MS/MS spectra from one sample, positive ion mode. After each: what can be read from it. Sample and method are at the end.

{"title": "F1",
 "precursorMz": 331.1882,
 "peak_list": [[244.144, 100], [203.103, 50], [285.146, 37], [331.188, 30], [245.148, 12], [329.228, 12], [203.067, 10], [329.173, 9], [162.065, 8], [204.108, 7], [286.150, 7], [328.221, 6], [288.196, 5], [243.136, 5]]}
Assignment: Ion C18H28NaO4+, likely [M+Na]+ of C18H28O4; structure open. Retention 5.2 min.
Peaks:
  203.067 C10H12NaO3+
  203.103 C11H16NaO2+
  285.146 C16H22NaO3+
  331.188 C18H28NaO4+ (precursor)

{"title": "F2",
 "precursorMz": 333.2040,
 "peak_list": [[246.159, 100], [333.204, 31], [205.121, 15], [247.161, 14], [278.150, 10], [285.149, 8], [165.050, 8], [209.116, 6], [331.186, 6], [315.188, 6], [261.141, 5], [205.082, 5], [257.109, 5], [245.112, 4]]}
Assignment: Ion C18H30NaO4+, likely [M+Na]+ of C18H30O4; structure open. A better scan would help confirm this. Retention 5.6 min.
Peaks:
  165.050 C7H10NaO3+
  205.082 C10H14NaO3+
  333.204 C18H30NaO4+ (precursor)

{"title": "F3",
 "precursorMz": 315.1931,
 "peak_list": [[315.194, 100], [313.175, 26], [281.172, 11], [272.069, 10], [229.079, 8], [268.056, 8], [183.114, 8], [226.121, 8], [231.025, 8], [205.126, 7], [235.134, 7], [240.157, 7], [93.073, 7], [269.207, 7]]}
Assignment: Tentative composition C20H27O3+. A better scan would help confirm this. Retention 5.7 min.

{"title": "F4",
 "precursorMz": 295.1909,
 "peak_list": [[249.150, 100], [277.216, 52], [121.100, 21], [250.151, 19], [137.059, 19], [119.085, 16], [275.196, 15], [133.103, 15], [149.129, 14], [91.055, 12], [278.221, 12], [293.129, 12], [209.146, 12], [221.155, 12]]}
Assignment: Tentative composition C17H27O4+. Retention 6.3 min.

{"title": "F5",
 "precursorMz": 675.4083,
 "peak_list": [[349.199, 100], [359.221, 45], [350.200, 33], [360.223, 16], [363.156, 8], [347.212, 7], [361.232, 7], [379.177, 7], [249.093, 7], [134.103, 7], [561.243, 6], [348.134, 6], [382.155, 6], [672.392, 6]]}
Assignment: Tentative composition C36H60NaO10+. Retention 6.3 min.
Peaks:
  361.232 C20H34NaO4+
  379.177 C20H27O7+

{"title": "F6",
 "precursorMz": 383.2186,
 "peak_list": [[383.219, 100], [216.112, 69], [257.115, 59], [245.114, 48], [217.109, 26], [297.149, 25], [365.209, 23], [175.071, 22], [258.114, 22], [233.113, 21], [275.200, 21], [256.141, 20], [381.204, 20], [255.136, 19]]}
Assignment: Tentative composition C22H32NaO4+. A better scan would help confirm this. Retention 6.6 min.
Peaks:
  175.071 C9H12NaO2+
  233.113 C12H18NaO3+
  245.114 C13H18NaO3+
  365.209 C22H30NaO3+
  383.219 C22H32NaO4+ (precursor)

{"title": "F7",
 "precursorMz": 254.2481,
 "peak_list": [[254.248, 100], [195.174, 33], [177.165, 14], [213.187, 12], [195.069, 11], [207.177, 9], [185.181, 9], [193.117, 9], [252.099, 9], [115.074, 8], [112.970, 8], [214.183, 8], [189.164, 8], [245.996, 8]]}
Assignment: Tentative composition C16H32NO+. Retention 6.7 min.

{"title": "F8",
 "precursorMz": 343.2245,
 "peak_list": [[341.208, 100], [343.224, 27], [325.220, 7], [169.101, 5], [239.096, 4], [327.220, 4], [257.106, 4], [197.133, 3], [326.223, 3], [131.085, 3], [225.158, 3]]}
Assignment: Tentative composition C20H32NaO3+. Retention 6.8 min.

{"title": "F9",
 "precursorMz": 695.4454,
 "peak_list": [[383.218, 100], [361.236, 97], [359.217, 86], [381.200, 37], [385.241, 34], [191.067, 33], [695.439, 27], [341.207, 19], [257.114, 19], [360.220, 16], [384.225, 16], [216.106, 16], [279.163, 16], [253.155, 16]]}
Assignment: Tentative composition C40H64NaO8+. A better scan would help confirm this. Retention 6.8 min.
Peaks:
  191.067 C9H12NaO3+
  253.155 C16H22NaO+
  341.207 C20H30NaO3+
  359.217 C20H32NaO4+
  381.200 C22H30NaO4+
  385.241 C24H33O4+

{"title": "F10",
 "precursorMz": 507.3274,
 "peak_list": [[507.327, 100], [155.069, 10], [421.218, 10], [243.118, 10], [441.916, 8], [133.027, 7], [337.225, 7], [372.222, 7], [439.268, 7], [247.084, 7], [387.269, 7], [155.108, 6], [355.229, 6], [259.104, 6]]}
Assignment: Tentative composition C27H48NaO7+. This ion alone may not settle the call. Retention 6.9 min.

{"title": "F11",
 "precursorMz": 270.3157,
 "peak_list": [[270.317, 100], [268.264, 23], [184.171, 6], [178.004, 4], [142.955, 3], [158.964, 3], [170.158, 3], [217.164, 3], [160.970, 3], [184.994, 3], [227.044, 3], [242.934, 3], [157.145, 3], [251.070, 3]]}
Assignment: Tentative composition C18H40N+. A better scan would help confirm this. Retention 7.1 min.

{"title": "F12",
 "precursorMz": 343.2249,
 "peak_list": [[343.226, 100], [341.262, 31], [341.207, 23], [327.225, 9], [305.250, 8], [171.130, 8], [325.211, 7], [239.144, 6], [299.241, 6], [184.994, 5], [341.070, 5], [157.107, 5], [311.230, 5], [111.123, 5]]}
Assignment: Ion formula C20H32NaO3+; adduct and structure open. This ion alone may not settle the call. Retention 7.3 min.

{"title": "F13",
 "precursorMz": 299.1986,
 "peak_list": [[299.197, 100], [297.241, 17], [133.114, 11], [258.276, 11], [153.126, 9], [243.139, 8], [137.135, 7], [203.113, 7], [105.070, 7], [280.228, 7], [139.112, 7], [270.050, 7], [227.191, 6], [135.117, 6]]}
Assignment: Ion formula C18H28NaO2+; adduct and structure open. This ion alone may not settle the call. Retention 7.4 min.

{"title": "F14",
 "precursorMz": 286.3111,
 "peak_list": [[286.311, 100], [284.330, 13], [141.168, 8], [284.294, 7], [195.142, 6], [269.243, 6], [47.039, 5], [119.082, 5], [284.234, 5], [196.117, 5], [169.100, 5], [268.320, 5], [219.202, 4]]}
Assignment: Tentative composition C18H40NO+. A better scan would help confirm this. Retention 7.4 min.

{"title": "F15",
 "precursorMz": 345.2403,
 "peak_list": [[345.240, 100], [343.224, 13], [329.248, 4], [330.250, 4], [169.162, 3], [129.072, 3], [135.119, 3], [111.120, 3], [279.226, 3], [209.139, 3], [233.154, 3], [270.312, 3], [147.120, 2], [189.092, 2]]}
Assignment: Tentative composition C22H33O3+. A better scan would help confirm this. Retention 7.5 min.

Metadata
Organism: Cyanobacteria
Mass spectrometer: maXis
Preparation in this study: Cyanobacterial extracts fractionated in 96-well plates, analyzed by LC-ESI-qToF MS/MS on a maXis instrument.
Method: LC-ESI-qToF MS/MS, maXis
Dataset: Cyanobacteria
MassIVE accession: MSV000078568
